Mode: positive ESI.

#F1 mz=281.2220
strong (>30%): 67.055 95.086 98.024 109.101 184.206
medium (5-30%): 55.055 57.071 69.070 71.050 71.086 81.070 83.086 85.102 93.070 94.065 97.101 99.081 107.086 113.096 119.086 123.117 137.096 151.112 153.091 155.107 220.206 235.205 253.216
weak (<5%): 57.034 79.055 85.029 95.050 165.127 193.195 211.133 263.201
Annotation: Tentative composition C16H29N2O2+. Eluted at 344 s.
Peak formulas, by exact mass: 55.055 C4H7+ | 57.071 C4H9+ | 67.055 C5H7+ | 69.070 C5H9+ | 71.050 C4H7O+ | 71.086 C5H11+ | 79.055 C6H7+ | 81.070 C6H9+ | 83.086 C6H11+ | 85.102 C6H13+ | 93.070 C7H9+ | 94.065 C6H8N+ | 95.086 C7H11+ | 97.101 C7H13+ | 98.024 C4H4NO2+ | 99.081 C6H11O+ | 107.086 C8H11+ | 109.101 C8H13+ | 113.096 C7H13O+ | 119.086 C9H11+ | 123.117 C9H15+ | 137.096 C9H13O+ | 151.112 C10H15O+ | 153.091 C9H13O2+ | 155.107 C9H15O2+ | 184.206 C12H26N+ loss of C4H3NO2 | 220.206 C15H26N+ loss of CH3NO2

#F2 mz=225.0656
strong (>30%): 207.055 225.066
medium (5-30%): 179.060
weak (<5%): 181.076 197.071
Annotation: Likely phenazine-1-carboxylic acid, O=C(O)c1cccc2nc3ccccc3nc12 (C13H8N2O2, [M+H]+). Likely class: Diazanaphthalenes. Eluted at 344 s.
Candidates for C13H8N2O2 [M+H]+, with the chance of each: phenazine-1-carboxylic acid, O=C(O)c1cccc2nc3ccccc3nc12 0.90 | something else 0.10
Peak formulas, by exact mass: 179.060 C12H7N2+ loss of CH2O2 | 197.071 C12H9N2O+ loss of CO | 207.055 C13H7N2O+ loss of H2O | 225.066 precursor

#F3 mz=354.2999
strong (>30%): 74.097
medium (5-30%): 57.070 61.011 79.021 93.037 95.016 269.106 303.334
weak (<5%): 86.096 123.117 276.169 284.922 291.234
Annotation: Tentative composition C21H40NO3+. Likely class: Fatty Acyls. Eluted at 344 s.
Peak formulas, by exact mass: 57.070 C4H9+ | 74.097 C4H12N+ | 86.096 C5H12N+ | 123.117 C9H15+

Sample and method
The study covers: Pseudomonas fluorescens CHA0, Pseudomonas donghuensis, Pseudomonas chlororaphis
Instrument: Q Exactive HF
Preparation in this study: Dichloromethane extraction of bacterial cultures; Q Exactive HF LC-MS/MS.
Extract: dichloromethane
Data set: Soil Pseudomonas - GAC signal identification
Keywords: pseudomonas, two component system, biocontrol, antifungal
